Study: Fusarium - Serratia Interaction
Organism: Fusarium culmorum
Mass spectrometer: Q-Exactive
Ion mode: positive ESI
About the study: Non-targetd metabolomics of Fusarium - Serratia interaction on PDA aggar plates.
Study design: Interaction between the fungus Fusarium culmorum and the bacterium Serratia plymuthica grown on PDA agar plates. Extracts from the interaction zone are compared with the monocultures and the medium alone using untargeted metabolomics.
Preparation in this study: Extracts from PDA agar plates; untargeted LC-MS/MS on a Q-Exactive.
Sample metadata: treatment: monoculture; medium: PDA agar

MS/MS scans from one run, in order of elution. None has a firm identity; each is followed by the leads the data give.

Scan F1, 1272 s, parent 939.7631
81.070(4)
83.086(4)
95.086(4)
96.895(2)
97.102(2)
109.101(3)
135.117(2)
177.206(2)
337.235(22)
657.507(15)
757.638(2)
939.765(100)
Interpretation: Best ion formula, uncertain: C57H104NaO8+.
Peak assignments: 81.070: C6H9+ | 83.086: C6H11+ | 95.086: C7H11+ | 97.102: C7H13+ | 109.101: C8H13+ | 135.117: C10H15+ | 337.235: C18H34NaO4+ | 757.638: C48H85O6+ loss of C9H19NaO2 | 939.765: precursor

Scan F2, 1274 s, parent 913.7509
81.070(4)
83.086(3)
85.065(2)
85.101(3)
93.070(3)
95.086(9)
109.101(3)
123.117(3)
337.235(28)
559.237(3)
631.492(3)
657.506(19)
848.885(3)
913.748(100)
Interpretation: Best ion formula, uncertain: C55H102NaO8+.
Peak assignments: 81.070: C6H9+ | 83.086: C6H11+ | 85.065: C5H9O+ | 85.101: C6H13+ | 93.070: C7H9+ | 95.086: C7H11+ | 109.101: C8H13+ | 123.117: C9H15+ | 337.235: C18H34NaO4+ | 657.506: C39H70NaO6+ | 913.748: precursor

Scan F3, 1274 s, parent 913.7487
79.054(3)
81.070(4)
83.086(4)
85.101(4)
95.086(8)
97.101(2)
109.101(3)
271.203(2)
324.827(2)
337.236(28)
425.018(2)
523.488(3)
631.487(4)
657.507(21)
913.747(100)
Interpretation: Best ion formula, uncertain: C55H102NaO8+.
Peak assignments: 79.054: C6H7+ | 81.070: C6H9+ | 83.086: C6H11+ | 85.101: C6H13+ | 95.086: C7H11+ | 97.101: C7H13+ | 109.101: C8H13+ | 271.203: C17H28NaO+ | 657.507: C39H70NaO6+ | 913.747: precursor

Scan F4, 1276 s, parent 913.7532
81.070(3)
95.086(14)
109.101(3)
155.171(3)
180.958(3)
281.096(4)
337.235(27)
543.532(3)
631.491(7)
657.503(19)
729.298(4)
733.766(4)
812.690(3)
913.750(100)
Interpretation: Best ion formula, uncertain: C55H102NaO8+.
Peak assignments: 81.070: C6H9+ | 95.086: C7H11+ | 109.101: C8H13+ | 337.235: C18H34NaO4+ | 631.491: C37H68NaO6+ | 913.750: precursor

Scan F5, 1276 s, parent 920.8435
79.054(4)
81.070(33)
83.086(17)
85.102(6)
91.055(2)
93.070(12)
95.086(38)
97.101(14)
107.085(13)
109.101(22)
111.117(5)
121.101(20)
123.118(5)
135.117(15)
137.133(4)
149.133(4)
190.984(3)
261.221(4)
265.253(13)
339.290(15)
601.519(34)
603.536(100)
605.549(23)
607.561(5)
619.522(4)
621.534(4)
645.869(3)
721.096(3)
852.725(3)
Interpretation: By mass alone: 135.117 C10H15+, 121.101 C9H13+, 109.101 C8H13+, 107.085 C8H11+, 97.101 C7H13+, 95.086 C7H11+, 93.070 C7H9+, 85.102 C6H13+, 83.086 C6H11+, 81.070 C6H9+. No formula scored well. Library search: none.

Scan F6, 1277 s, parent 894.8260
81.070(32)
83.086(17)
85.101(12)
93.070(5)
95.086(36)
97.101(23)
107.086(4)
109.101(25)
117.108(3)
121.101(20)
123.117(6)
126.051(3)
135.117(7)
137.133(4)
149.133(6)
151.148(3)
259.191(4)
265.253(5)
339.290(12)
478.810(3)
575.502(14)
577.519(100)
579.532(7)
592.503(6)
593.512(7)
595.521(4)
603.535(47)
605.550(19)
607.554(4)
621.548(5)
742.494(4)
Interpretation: By mass alone: 149.133 C11H17+, 135.117 C10H15+, 123.117 C9H15+, 121.101 C9H13+, 109.101 C8H13+, 97.101 C7H13+, 95.086 C7H11+, 85.101 C6H13+, 83.086 C6H11+, 81.070 C6H9+. No formula scored well. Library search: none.

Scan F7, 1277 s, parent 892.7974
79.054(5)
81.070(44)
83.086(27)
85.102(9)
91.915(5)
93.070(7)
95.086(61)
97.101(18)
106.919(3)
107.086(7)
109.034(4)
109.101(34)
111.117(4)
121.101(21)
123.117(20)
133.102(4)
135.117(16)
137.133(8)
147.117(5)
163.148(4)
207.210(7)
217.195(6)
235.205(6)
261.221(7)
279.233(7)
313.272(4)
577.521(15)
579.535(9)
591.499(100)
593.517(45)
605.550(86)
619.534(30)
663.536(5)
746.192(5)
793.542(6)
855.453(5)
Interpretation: Best ion formula, uncertain: C55H106NO7+.
Peak assignments: 79.054: C6H7+ | 81.070: C6H9+ | 83.086: C6H11+ | 85.102: C6H13+ | 93.070: C7H9+ | 95.086: C7H11+ | 97.101: C7H13+ | 107.086: C8H11+ | 109.101: C8H13+ | 111.117: C8H15+ | 121.101: C9H13+ | 123.117: C9H15+ | 133.102: C10H13+ | 135.117: C10H15+ | 137.133: C10H17+ | 147.117: C11H15+ | 207.210: C15H27+ | 217.195: C16H25+ | 235.205: C16H27O+ | 261.221: C18H29O+ | 279.233: C18H31O2+ | 577.521: C37H69O4+ | 579.535: C37H71O4+ | 591.499: C37H67O5+ | 593.517: C37H69O5+ | 605.550: C39H73O4+

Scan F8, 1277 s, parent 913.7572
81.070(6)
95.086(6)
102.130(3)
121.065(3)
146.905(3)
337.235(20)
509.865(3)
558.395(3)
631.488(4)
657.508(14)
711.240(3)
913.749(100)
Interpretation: By mass alone: 121.065 C8H9O+, 95.086 C7H11+, 81.070 C6H9+. No formula scored well. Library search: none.

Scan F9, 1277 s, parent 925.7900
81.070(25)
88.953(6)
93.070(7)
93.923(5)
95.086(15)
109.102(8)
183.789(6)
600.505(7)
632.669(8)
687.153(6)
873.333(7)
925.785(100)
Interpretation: By mass alone: 109.102 C8H13+, 95.086 C7H11+, 93.070 C7H9+, 81.070 C6H9+. No formula scored well. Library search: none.

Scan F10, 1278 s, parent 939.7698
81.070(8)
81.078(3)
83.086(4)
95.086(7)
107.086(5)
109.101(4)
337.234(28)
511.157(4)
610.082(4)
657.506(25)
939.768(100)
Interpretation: Best ion formula, uncertain: C57H104NaO8+.
Peak assignments: 81.070: C6H9+ | 83.086: C6H11+ | 95.086: C7H11+ | 107.086: C8H11+ | 109.101: C8H13+ | 337.234: C18H34NaO4+ | 657.506: C39H70NaO6+ | 939.768: precursor

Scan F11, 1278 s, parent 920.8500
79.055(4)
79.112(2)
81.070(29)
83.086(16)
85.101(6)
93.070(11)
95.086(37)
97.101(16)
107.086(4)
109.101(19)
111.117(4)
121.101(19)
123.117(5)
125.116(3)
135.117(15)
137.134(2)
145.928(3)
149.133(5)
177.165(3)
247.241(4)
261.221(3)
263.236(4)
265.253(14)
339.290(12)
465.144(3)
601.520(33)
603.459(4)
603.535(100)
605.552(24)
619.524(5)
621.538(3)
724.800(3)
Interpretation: By mass alone: 149.133 C11H17+, 135.117 C10H15+, 121.101 C9H13+, 109.101 C8H13+, 97.101 C7H13+, 95.086 C7H11+, 93.070 C7H9+, 85.101 C6H13+, 83.086 C6H11+, 81.070 C6H9+. No formula scored well. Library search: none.

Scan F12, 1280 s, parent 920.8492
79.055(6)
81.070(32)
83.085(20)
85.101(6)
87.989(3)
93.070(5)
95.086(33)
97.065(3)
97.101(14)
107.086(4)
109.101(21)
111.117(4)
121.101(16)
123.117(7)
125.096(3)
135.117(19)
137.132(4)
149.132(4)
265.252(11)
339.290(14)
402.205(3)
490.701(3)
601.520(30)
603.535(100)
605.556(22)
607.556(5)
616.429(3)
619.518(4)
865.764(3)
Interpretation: By mass alone: 135.117 C10H15+, 123.117 C9H15+, 121.101 C9H13+, 109.101 C8H13+, 97.101 C7H13+, 95.086 C7H11+, 93.070 C7H9+, 85.101 C6H13+, 83.085 C6H11+, 81.070 C6H9+, 79.055 C6H7+. No formula scored well. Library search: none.

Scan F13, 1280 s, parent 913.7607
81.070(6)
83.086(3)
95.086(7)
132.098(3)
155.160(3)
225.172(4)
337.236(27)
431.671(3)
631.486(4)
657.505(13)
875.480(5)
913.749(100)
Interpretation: By mass alone: 95.086 C7H11+, 83.086 C6H11+, 81.070 C6H9+. No formula scored well. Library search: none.

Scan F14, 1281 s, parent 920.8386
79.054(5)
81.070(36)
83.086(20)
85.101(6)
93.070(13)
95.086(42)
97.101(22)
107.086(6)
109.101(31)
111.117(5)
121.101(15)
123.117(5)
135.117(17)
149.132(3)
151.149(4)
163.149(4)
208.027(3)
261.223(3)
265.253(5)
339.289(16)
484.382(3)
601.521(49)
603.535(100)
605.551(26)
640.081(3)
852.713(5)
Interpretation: By mass alone: 135.117 C10H15+, 123.117 C9H15+, 121.101 C9H13+, 111.117 C8H15+, 109.101 C8H13+, 107.086 C8H11+, 97.101 C7H13+, 95.086 C7H11+, 93.070 C7H9+, 85.101 C6H13+, 83.086 C6H11+, 81.070 C6H9+, 79.054 C6H7+. No formula scored well. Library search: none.

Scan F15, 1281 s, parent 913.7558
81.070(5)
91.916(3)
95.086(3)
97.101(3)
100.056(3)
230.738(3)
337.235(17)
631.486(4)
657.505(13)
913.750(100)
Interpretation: By mass alone: 97.101 C7H13+, 95.086 C7H11+, 81.070 C6H9+. No formula scored well. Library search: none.

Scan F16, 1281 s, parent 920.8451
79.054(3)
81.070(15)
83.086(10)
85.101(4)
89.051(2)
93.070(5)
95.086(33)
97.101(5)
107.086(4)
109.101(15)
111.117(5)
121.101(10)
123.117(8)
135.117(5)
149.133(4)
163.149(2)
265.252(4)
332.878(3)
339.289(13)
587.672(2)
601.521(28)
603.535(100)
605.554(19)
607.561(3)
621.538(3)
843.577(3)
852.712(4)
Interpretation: By mass alone: 123.117 C9H15+, 121.101 C9H13+, 111.117 C8H15+, 109.101 C8H13+, 95.086 C7H11+, 83.086 C6H11+, 81.070 C6H9+. No formula scored well. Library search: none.
